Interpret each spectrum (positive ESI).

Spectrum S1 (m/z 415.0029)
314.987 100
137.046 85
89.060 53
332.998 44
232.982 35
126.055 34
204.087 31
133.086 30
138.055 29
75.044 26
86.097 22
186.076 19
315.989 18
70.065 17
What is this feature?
Small ions: 138.055 C7H8NO2+, 137.046 C5H5N4O+, 126.055 C6H8NO2+, 89.060 C4H9O2+, 86.097 C5H12N+, 75.044 C3H7O2+, 70.065 C4H8N+. Observed at 26 s.

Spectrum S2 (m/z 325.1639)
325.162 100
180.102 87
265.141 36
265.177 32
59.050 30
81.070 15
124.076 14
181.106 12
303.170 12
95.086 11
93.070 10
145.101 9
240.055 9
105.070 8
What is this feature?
Neutral losses: C6H12O6 to 145.101. Small ions: 145.101 C11H13+, 124.076 C7H10NO+, 105.070 C8H9+, 95.086 C7H11+, 93.070 C7H9+, 81.070 C6H9+, 59.050 C3H7O+. Observed at 304 s.

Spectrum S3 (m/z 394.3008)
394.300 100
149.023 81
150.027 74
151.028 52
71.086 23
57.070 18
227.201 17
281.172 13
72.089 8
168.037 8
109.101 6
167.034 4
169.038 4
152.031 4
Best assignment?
Composition C22H42NaO4+; not identified further. What was isolated is the M+1 isotope of that ion. Observed at 530 s.

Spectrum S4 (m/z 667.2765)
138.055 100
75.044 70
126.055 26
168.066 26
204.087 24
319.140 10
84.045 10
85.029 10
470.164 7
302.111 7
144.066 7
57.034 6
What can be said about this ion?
Ion formula probably C24H47N2O19+. Observed at 116 s.
Fragment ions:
  319.140 C14H23O8+
  204.087 C8H14NO5+
  168.066 C8H10NO3+
  144.066 C6H10NO3+
  138.055 C7H8NO2+
  126.055 C6H8NO2+
  85.029 C4H5O2+
  84.045 C4H6NO+
  75.044 C3H7O2+
  57.034 C3H5O+

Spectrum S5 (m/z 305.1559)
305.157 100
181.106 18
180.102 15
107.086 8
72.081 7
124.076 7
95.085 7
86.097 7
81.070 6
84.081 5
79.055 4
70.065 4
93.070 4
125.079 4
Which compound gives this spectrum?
Small ions: 107.086 C8H11+, 95.085 C7H11+, 93.070 C7H9+, 86.097 C5H12N+, 84.081 C5H10N+, 81.070 C6H9+, 79.055 C6H7+, 72.081 C4H10N+, 70.065 C4H8N+. Observed at 225 s.

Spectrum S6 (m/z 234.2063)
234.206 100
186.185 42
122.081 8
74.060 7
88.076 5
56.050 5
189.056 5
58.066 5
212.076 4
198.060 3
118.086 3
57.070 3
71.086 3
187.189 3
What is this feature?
[M+H]+ of C12H27NO3; best candidate, uncertain: N,N-bis(2-hydroxyethyl)octan-1-amine oxide, CCCCCCCC[N+]([O-])(CCO)CCO. Class: Organonitrogen compounds. Observed at 228 s.
Candidates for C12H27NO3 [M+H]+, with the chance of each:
  N,N-bis(2-hydroxyethyl)octan-1-amine oxide, CCCCCCCC[N+]([O-])(CCO)CCO: 0.51
  CCCCC(CC)C[N+]([O-])(CCO)CCO (in silico): 0.03
  none of these: 0.46
Fragment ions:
  234.206 C12H28NO3+ precursor
  186.185 C11H24NO+ (loss of CH4O2)
  122.081 C4H12NO3+ (loss of C8H16)
  118.086 C5H12NO2+ (loss of C7H16O)
  88.076 C4H10NO+ (loss of C8H18O2)
  74.060 C3H8NO+ (loss of C9H20O2)
  71.086 C5H11+ (loss of C7H17NO3)
  58.066 C3H8N+ (loss of C9H20O3)
  57.070 C4H9+ (loss of C8H19NO3)
  56.050 C3H6N+ (loss of C9H22O3)

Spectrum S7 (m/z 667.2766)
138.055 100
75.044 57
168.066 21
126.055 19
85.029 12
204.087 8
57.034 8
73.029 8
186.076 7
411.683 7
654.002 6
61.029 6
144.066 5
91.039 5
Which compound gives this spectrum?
Ion formula probably C24H47N2O19+. Observed at 84 s.
Fragment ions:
  204.087 C8H14NO5+
  186.076 C8H12NO4+
  168.066 C8H10NO3+
  144.066 C6H10NO3+
  138.055 C7H8NO2+
  126.055 C6H8NO2+
  91.039 C3H7O3+
  85.029 C4H5O2+
  75.044 C3H7O2+
  73.029 C3H5O2+
  61.029 C2H5O2+
  57.034 C3H5O+

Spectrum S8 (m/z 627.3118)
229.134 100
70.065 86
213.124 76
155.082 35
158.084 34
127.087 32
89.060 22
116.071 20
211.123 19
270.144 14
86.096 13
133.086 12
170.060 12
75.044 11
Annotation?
Small ions: 155.082 C7H11N2O2+, 127.087 C6H11N2O+, 116.071 C5H10NO2+, 89.060 C4H9O2+, 86.096 C5H12N+, 75.044 C3H7O2+, 70.065 C4H8N+. Observed at 171 s.

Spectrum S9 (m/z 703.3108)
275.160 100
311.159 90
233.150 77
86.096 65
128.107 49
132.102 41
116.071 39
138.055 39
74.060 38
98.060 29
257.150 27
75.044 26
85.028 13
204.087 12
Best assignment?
Small ions: 132.102 C6H14NO2+, 116.071 C5H10NO2+, 98.060 C5H8NO+, 86.096 C5H12N+, 85.028 C4H5O2+, 75.044 C3H7O2+, 74.060 C3H8NO+. Observed at 59 s.

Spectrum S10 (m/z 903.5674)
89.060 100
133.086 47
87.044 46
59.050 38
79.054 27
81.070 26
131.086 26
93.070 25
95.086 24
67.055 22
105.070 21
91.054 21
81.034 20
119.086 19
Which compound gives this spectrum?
[M+Na]+ of C45H84O16; a weak lead is CCCCCCCCCc1ccc(OCCOCCOCCOCCOCCOCCOCCOCCOCCOCCOCCOCCOCCOCCOCCO)cc1 or something close to it. This ion alone may not settle the call. Observed at 405 s.
Fragment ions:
  131.086 C10H11+
  119.086 C9H11+
  105.070 C8H9+
  95.086 C7H11+
  93.070 C7H9+
  91.054 C7H7+
  89.060 C4H9O2+
  87.044 C4H7O2+
  81.070 C6H9+
  81.034 C5H5O+
  79.054 C6H7+
  67.055 C5H7+
  59.050 C3H7O+

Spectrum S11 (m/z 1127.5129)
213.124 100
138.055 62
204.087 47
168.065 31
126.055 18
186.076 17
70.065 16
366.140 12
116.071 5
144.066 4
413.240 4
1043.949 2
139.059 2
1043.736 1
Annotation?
Small ions: 168.065 C8H10NO3+, 138.055 C7H8NO2+, 126.055 C6H8NO2+, 116.071 C5H10NO2+, 70.065 C4H8N+. Observed at 121 s.

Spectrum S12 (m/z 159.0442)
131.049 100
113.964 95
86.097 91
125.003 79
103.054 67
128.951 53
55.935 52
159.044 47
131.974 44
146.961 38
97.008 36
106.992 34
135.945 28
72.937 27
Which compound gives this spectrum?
Neutral losses: CO to 131.049. Small ions: 103.054 C8H7+. Observed at 121 s.

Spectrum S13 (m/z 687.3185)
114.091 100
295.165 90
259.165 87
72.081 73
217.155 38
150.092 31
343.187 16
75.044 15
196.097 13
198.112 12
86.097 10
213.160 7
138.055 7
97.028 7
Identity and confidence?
Small ions: 150.092 C9H12NO+, 138.055 C7H8NO2+, 114.091 C6H12NO+, 97.028 C5H5O2+, 86.097 C5H12N+, 75.044 C3H7O2+, 72.081 C4H10N+. Formula candidates: C28H51N2O17+, score 0.34. Observed at 118 s.

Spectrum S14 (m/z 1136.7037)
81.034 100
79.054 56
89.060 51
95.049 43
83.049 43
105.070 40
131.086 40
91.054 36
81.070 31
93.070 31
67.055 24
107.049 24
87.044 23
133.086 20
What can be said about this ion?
[M+NH4]+ of C50H102O26; best candidate, uncertain: OCCOCCOCCOCCOCCOCCOCCOCCOCCOCCOCCOCCOCCOCCOCCOCCOCCOCCOCCOCCOCCOCCOCCOCCOCCO. A better scan would help confirm this. Observed at 225 s.
Candidates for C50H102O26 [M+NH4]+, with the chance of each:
  OCCOCCOCCOCCOCCOCCOCCOCCOCCOCCOCCOCCOCCOCCOCCOCCOCCOCCOCCOCCOCCOCCOCCOCCOCCO: 0.58
  none of these: 0.42
Fragment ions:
  131.086 C10H11+
  107.049 C7H7O+
  105.070 C8H9+
  95.049 C6H7O+
  93.070 C7H9+
  91.054 C7H7+
  89.060 C4H9O2+
  87.044 C4H7O2+
  83.049 C5H7O+
  81.070 C6H9+
  81.034 C5H5O+
  79.054 C6H7+
  67.055 C5H7+

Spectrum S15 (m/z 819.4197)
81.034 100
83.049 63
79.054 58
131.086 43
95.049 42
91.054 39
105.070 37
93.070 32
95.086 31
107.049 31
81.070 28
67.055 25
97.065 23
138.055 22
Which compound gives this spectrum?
C34H68NaO20+; most likely C17H34O10 as [2M+Na]+. No structure assigned. This ion alone may not settle the call. Observed at 180 s.
Fragment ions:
  131.086 C10H11+
  107.049 C7H7O+
  105.070 C8H9+
  97.065 C6H9O+
  95.086 C7H11+
  95.049 C6H7O+
  93.070 C7H9+
  91.054 C7H7+
  83.049 C5H7O+
  81.070 C6H9+
  81.034 C5H5O+
  79.054 C6H7+
  67.055 C5H7+

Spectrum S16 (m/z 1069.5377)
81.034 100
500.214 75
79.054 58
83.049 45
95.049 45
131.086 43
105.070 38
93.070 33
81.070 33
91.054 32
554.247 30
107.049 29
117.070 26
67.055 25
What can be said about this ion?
Small ions: 131.086 C10H11+, 117.070 C9H9+, 105.070 C8H9+, 95.049 C6H7O+, 93.070 C7H9+, 91.054 C7H7+, 83.049 C5H7O+, 81.070 C6H9+, 81.034 C5H5O+, 79.054 C6H7+, 67.055 C5H7+. Observed at 241 s.

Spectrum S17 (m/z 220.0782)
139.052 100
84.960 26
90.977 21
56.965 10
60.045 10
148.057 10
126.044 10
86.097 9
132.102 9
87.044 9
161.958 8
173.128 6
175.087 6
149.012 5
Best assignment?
Small ions: 60.045 C2H6NO+. Observed at 45 s.

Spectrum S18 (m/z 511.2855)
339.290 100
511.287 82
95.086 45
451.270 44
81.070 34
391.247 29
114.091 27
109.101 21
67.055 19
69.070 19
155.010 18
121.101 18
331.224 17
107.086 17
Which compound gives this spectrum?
Neutral losses: C6H12O6 to 331.224. Small ions: 114.091 C6H12NO+, 109.101 C8H13+, 107.086 C8H11+, 95.086 C7H11+, 81.070 C6H9+, 69.070 C5H9+, 67.055 C5H7+. Observed at 361 s.

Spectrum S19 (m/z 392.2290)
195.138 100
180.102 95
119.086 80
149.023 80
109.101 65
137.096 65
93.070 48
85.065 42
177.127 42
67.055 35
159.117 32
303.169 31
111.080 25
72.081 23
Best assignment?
Ion formula probably C18H34NO8+. This ion alone may not settle the call. Observed at 249 s.
Fragment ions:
  195.138 C12H19O2+ (loss of C6H15NO6)
  180.102 C10H14NO2+
  177.127 C12H17O+
  159.117 C12H15+
  149.023 C8H5O3+
  137.096 C9H13O+
  119.086 C9H11+
  111.080 C7H11O+
  109.101 C8H13+
  93.070 C7H9+
  85.065 C5H9O+
  67.055 C5H7+

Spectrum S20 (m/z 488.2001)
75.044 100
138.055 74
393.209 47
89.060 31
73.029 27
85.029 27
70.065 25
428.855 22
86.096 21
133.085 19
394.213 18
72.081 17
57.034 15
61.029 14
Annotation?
C22H31N3NaO8+; most likely C22H31N3O8 as [M+Na]+. No structure assigned. This ion alone may not settle the call. Observed at 118 s.
Fragment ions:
  138.055 C7H8NO2+
  89.060 C4H9O2+
  86.096 C5H12N+
  85.029 C4H5O2+
  75.044 C3H7O2+
  73.029 C3H5O2+
  72.081 C4H10N+
  70.065 C4H8N+
  61.029 C2H5O2+
  57.034 C3H5O+

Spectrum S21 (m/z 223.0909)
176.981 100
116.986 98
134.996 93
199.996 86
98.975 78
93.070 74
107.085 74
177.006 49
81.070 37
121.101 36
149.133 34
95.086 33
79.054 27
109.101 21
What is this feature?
Small ions: 109.101 C8H13+, 107.085 C8H11+, 95.086 C7H11+, 93.070 C7H9+, 81.070 C6H9+, 79.054 C6H7+. Observed at 332 s.

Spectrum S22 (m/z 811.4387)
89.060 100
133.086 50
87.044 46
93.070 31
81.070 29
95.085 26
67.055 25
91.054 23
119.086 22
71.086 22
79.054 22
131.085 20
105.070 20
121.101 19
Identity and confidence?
Small ions: 131.085 C10H11+, 119.086 C9H11+, 105.070 C8H9+, 95.085 C7H11+, 93.070 C7H9+, 91.054 C7H7+, 89.060 C4H9O2+, 87.044 C4H7O2+, 81.070 C6H9+, 79.054 C6H7+, 71.086 C5H11+, 67.055 C5H7+. Observed at 447 s.

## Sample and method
Organism: Homo sapiens
MS platform: Q Exactive
Study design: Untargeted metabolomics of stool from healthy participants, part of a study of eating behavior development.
Method: C18 RP-UHPLC, Q Exactive, positive mode
Extract: ethanol-water (9:1)
Material: stool
Clinical group: healthy
Dataset: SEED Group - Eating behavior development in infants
Tags: Metabolomics
